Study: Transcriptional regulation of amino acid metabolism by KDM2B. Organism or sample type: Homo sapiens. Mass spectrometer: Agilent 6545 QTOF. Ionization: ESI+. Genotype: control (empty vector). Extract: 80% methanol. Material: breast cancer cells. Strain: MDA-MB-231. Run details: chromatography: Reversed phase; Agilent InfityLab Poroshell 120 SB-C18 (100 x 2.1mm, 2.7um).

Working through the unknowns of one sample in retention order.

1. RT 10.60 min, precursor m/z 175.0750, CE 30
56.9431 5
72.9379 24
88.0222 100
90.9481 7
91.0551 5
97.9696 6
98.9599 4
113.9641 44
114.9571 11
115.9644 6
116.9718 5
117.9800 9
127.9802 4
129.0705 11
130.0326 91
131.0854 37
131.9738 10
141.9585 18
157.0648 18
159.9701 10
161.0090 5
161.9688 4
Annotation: Ion C11H11O2+, likely [M+H]+ of C11H10O2; structure open. Much of the strong signal is not assigned to this ion.

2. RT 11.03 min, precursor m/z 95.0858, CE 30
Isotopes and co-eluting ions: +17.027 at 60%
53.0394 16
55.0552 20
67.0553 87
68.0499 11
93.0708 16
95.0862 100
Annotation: Losses from the precursor: C2H4 to 67.0553, C3H6 to 53.0394. Formula: undetermined. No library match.

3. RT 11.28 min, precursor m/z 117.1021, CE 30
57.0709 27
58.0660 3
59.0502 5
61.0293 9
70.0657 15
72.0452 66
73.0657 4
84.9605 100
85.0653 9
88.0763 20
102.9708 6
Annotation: Ion C5H13N2O+, likely [M+H]+ of C5H12N2O; structure open. Estimated probability 0.86.
Chance of each structure for C5H12N2O [M+H]+: Tetramethylurea, CN(C)C(=O)N(C)C, p=37% | none of these, p=63%
Peak formulas, by exact mass: m/z 57.0709 C4H9+ loss of CH4N2O | m/z 59.0502 C3H7O+ loss of C2H6N2 | m/z 70.0657 C4H8N+ loss of CH5NO | m/z 72.0452 C3H6NO+ loss of C2H7N | m/z 73.0657 C4H9O+ loss of CH4N2 | m/z 88.0763 C4H10NO+ loss of CH3N

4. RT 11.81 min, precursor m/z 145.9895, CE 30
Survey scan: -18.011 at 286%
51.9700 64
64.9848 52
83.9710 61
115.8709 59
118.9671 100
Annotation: Likely inorganic or metal-containing ion. Estimated probability 0.65.

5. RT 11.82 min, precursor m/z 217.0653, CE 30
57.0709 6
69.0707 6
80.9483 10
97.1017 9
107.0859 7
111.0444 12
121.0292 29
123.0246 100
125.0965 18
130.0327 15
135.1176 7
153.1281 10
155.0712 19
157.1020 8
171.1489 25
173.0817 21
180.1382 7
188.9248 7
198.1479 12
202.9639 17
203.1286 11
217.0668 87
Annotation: Fragments with one fitting formula: 155.0712 C8H11O3+, 125.0965 C8H13O+, 111.0444 C6H7O2+, 97.1017 C7H13+. Formula: undetermined. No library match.

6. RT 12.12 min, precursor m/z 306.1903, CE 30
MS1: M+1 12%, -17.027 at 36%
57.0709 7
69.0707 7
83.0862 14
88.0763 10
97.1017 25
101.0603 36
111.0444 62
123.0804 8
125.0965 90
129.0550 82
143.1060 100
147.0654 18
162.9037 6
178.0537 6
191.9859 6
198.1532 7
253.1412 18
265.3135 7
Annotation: Ion C14H28NO6+, likely [M+NH4]+ of C14H24O6; structure open. Estimated probability 0.99.
Chance of each structure for C14H24O6 [M+NH4]+: 2-butyl-2-ethyl-3,3-dihydroxy-1,4-dioxecane-5,10-dione, CCCCC1(CC)OC(=O)CCCCC(=O)OC1(O)O, p=8% | Mono(2-ethyl-5-carboxypentyl) adipate, CCC(CCCC(=O)O)COC(=O)CCCCC(=O)O, p=7% | 2-hydroxy-2-(5-hydroxyheptyl)-1,3-dioxonane-4,9-dione, CCC(O)CCCCC1(O)OC(=O)CCCCC(=O)O1, p=5% | 2-hydroxy-2-(7-hydroxyheptan-3-yl)-1,3-dioxonane-4,9-dione, CCC(CCCCO)C1(O)OC(=O)CCCCC(=O)O1, p=5% | O=C(O)CCCCCCCOC(=O)CCCCC(=O)O (in silico), p=4% | none of these, p=71%
Peak formulas, by exact mass: m/z 57.0709 C4H9+ | m/z 69.0707 C5H9+ | m/z 83.0862 C6H11+ | m/z 97.1017 C7H13+ | m/z 101.0603 C5H9O2+ | m/z 111.0444 C6H7O2+ loss of C8H21NO4 | m/z 123.0804 C8H11O+ loss of C6H17NO5 | m/z 125.0965 C8H13O+ loss of C6H15NO5 | m/z 129.0550 C6H9O3+ loss of C8H19NO3 | m/z 147.0654 C6H11O4+ loss of C8H17NO2

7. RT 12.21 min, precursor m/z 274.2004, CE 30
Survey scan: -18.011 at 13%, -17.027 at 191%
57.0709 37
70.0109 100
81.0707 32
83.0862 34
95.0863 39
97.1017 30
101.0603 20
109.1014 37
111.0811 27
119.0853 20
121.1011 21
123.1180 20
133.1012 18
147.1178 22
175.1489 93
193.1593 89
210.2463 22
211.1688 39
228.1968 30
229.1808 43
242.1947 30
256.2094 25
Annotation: Composition C14H28NO4+; not identified further. Estimated probability 1.00.
Peak formulas, by exact mass: m/z 57.0709 C4H9+ | m/z 81.0707 C6H9+ loss of C8H19NO4 | m/z 83.0862 C6H11+ loss of C8H17NO4 | m/z 95.0863 C7H11+ loss of C7H17NO4 | m/z 97.1017 C7H13+ loss of C7H15NO4 | m/z 101.0603 C5H9O2+ loss of C9H19NO2 | m/z 109.1014 C8H13+ loss of C6H15NO4 | m/z 111.0811 C7H11O+ loss of C7H17NO3 | m/z 119.0853 C9H11+ loss of C5H17NO4 | m/z 121.1011 C9H13+ loss of C5H15NO4 | m/z 123.1180 C9H15+ loss of C5H13NO4 | m/z 133.1012 C10H13+ loss of C4H15NO4 | m/z 147.1178 C11H15+ loss of C3H13NO4 | m/z 175.1489 C13H19+ loss of CH9NO4 | m/z 193.1593 C13H21O+ loss of CH7NO3 | m/z 228.1968 C13H26NO2+ loss of CH2O2 | m/z 229.1808 C13H25O3+ loss of CH3NO

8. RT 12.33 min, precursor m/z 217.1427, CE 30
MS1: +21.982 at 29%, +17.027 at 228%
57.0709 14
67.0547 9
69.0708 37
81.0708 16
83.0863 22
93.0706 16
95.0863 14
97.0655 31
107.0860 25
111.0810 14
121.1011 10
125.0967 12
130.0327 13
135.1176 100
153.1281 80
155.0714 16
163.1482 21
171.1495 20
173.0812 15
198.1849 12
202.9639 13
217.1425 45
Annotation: [M+H]+ of C11H20O4; best candidate, uncertain: Undecanedioic acid, O=C(O)CCCCCCCCCC(=O)O. Estimated probability 0.64.
Chance of each structure for C11H20O4 [M+H]+: Undecanedioic acid, O=C(O)CCCCCCCCCC(=O)O, p=64% | none of these, p=36%
Peak formulas, by exact mass: m/z 57.0709 C4H9+ loss of C7H12O4 | m/z 67.0547 C5H7+ loss of C6H14O4 | m/z 69.0708 C5H9+ loss of C6H12O4 | m/z 81.0708 C6H9+ loss of C5H12O4 | m/z 83.0863 C6H11+ loss of C5H10O4 | m/z 93.0706 C7H9+ loss of C4H12O4 | m/z 95.0863 C7H11+ loss of C4H10O4 | m/z 97.0655 C6H9O+ loss of C5H12O3 | m/z 107.0860 C8H11+ loss of C3H10O4 | m/z 111.0810 C7H11O+ loss of C4H10O3 | m/z 121.1011 C9H13+ loss of C2H8O4 | m/z 125.0967 C8H13O+ loss of C3H8O3 | m/z 135.1176 C10H15+ loss of CH6O4 | m/z 153.1281 C10H17O+ loss of CH2O2 + H2O | m/z 155.0714 C8H11O3+ loss of C3H10O | m/z 173.0812 C8H13O4+ loss of C3H8 | m/z 217.1425 precursor

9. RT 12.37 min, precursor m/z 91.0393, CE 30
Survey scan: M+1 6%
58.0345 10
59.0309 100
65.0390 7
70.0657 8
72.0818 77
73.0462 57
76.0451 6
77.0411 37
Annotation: Formula: undetermined. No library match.

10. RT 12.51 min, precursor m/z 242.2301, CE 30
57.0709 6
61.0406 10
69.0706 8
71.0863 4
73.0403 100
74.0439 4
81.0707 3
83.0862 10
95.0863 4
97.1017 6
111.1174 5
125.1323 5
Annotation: Ion C14H29N2O+, likely [M+H]+ of C14H28N2O; structure open. The selected precursor is its M+1 isotope peak. Estimated probability 0.76.

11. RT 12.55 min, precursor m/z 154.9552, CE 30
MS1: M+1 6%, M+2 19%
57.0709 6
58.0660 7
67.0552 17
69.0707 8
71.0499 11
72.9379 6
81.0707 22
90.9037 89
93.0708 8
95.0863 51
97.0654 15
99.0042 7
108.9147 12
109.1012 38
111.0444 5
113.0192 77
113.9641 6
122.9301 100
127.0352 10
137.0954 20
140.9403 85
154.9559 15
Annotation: Losses from the precursor: CH4O to 122.9301, C2H6O to 108.9147. Formula: undetermined. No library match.

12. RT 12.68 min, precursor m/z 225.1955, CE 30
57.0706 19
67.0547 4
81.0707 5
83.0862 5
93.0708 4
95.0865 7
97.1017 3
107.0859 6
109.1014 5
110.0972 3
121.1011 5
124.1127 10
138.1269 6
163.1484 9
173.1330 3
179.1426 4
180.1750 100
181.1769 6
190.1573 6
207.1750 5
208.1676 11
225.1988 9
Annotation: Ion C13H25N2O+, likely [M+H]+ of C13H24N2O; structure open. Estimated probability 0.70.
Peak formulas, by exact mass: m/z 57.0706 C4H9+ loss of C9H16N2O | m/z 67.0547 C5H7+ loss of C8H18N2O | m/z 81.0707 C6H9+ loss of C7H16N2O | m/z 83.0862 C6H11+ loss of C7H14N2O | m/z 93.0708 C7H9+ loss of C6H16N2O | m/z 95.0865 C7H11+ loss of C6H14N2O | m/z 107.0859 C8H11+ loss of C5H14N2O | m/z 109.1014 C8H13+ loss of C5H12N2O | m/z 121.1011 C9H13+ loss of C4H12N2O | m/z 124.1127 C8H14N+ loss of C5H11NO | m/z 163.1484 C12H19+ loss of CH6N2O | m/z 180.1750 C12H22N+ loss of CH3NO | m/z 225.1988 precursor

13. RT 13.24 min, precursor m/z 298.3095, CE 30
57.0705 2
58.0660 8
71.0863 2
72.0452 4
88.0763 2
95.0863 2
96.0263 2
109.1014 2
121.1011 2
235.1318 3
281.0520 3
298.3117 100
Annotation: Best ion formula, uncertain: C19H40NO+. Estimated probability 0.90.
Chance of each structure for C19H39NO [M+H]+: Hexadecanoic acid propylamide, CCCCCCCCCCCCCCCC(=O)NCCC, p=12% | Tridemorph, CCCCCCCCCCCCCN1CC(C)OC(C)C1, p=4% | none of these, p=84%
Peak formulas, by exact mass: m/z 57.0705 C4H9+ | m/z 58.0660 C3H8N+ | m/z 71.0863 C5H11+ | m/z 72.0452 C3H6NO+ | m/z 88.0763 C4H10NO+ | m/z 95.0863 C7H11+ | m/z 109.1014 C8H13+ loss of C11H27NO | m/z 121.1011 C9H13+ loss of C10H27NO | m/z 298.3117 precursor

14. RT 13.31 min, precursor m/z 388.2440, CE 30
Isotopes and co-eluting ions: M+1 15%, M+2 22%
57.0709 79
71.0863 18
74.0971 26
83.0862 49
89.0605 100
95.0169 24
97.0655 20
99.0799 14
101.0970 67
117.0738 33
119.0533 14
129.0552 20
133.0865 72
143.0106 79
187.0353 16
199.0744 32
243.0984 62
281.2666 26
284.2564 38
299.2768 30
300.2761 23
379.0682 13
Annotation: Fragments with one fitting formula: 133.0865 C6H13O3+, 129.0552 C6H9O3+, 101.0970 C6H13O+, 97.0655 C6H9O+, 89.0605 C4H9O2+, 83.0862 C6H11+, 74.0971 C4H12N+, 71.0863 C5H11+. Commonly read as 133.0865 (polyethylene glycol unit), 89.0605 (polyethylene glycol unit), though other structures fit. Formula: undetermined. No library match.

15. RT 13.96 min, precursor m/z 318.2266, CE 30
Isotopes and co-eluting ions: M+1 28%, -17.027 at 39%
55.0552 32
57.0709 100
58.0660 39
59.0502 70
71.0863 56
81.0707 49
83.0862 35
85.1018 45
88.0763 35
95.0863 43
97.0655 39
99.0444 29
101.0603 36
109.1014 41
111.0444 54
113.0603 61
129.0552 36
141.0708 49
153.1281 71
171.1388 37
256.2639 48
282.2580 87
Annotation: Best ion formula, uncertain: C16H32NO5+. Estimated probability 0.61.
Peak formulas, by exact mass: m/z 55.0552 C4H7+ | m/z 57.0709 C4H9+ | m/z 58.0660 C3H8N+ | m/z 59.0502 C3H7O+ | m/z 71.0863 C5H11+ | m/z 81.0707 C6H9+ | m/z 83.0862 C6H11+ | m/z 85.1018 C6H13+ | m/z 88.0763 C4H10NO+ | m/z 95.0863 C7H11+ | m/z 97.0655 C6H9O+ | m/z 99.0444 C5H7O2+ | m/z 101.0603 C5H9O2+ | m/z 109.1014 C8H13+ | m/z 111.0444 C6H7O2+ | m/z 113.0603 C6H9O2+ | m/z 129.0552 C6H9O3+ loss of C10H23NO2 | m/z 141.0708 C11H9+ loss of C5H23NO5 | m/z 153.1281 C10H17O+ loss of C6H15NO4 | m/z 171.1388 C10H19O2+ loss of C6H13NO3

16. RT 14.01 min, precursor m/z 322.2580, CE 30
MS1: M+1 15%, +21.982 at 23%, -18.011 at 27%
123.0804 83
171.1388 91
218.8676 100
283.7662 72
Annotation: Best ion formula, uncertain: C16H36NO5+. Estimated probability 0.54.
Peak formulas, by exact mass: m/z 123.0804 C8H11O+ loss of C8H25NO4 | m/z 171.1388 C10H19O2+ loss of C6H17NO3

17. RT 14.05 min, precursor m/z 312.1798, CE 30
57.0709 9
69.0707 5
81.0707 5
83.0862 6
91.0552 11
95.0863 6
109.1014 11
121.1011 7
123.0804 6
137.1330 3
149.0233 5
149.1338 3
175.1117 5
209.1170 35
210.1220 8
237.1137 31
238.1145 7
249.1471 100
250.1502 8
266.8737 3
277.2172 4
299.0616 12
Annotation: Best ion formula, uncertain: C16H26NO5+.

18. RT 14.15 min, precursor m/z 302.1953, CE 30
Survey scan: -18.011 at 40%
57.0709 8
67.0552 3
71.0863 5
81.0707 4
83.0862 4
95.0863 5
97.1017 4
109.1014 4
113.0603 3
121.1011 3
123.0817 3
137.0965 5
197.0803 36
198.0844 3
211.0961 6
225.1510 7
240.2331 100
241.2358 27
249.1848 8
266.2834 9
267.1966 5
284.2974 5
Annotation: Best ion formula, uncertain: C15H28NO5+. Much of the strong signal is not assigned to this ion.

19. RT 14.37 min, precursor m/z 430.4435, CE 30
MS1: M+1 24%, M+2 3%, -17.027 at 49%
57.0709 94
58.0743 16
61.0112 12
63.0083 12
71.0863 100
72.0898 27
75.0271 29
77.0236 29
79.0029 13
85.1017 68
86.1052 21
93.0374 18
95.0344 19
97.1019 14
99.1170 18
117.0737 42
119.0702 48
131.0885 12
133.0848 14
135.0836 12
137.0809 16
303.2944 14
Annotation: Fragments with one fitting formula: 119.0702 C5H11O3+, 99.1170 C7H15+, 97.1019 C7H13+, 85.1017 C6H13+, 77.0236 C2H5O3+, 71.0863 C5H11+. Formula: undetermined. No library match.

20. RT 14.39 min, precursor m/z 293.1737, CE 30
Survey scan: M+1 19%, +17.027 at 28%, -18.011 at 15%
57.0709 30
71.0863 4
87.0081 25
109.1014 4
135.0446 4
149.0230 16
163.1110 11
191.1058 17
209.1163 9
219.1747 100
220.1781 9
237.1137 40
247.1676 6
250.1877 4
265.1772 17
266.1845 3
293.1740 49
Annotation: Ion C17H25O4+, likely [M+H]+ of C17H24O4; structure open. This scan alone may not settle the call. Estimated probability 0.89.
Peak formulas, by exact mass: m/z 57.0709 C4H9+ | m/z 71.0863 C5H11+ | m/z 87.0081 C3H3O3+ | m/z 135.0446 C8H7O2+ loss of C9H18O2 | m/z 149.0230 C8H5O3+ loss of C9H20O | m/z 219.1747 C15H23O+ loss of C2H2O3 | m/z 237.1137 C13H17O4+ loss of C4H8 | m/z 293.1740 precursor

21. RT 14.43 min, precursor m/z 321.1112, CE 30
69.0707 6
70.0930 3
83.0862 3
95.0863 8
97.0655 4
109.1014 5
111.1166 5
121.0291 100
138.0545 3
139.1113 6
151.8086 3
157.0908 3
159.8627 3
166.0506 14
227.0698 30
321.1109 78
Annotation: Fragments with one fitting formula: 109.1014 C8H13+, 95.0863 C7H11+. Formula: undetermined. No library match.

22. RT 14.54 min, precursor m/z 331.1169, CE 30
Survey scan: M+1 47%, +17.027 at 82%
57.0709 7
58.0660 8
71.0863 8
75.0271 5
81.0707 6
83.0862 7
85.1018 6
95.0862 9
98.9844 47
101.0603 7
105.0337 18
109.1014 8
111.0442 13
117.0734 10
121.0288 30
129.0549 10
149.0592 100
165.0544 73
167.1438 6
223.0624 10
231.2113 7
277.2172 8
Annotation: Fragments with one fitting formula: 129.0549 C6H9O3+, 111.0442 C6H7O2+, 109.1014 C8H13+, 101.0603 C5H9O2+, 95.0862 C7H11+, 85.1018 C6H13+, 83.0862 C6H11+, 71.0863 C5H11+. Formula: undetermined. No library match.
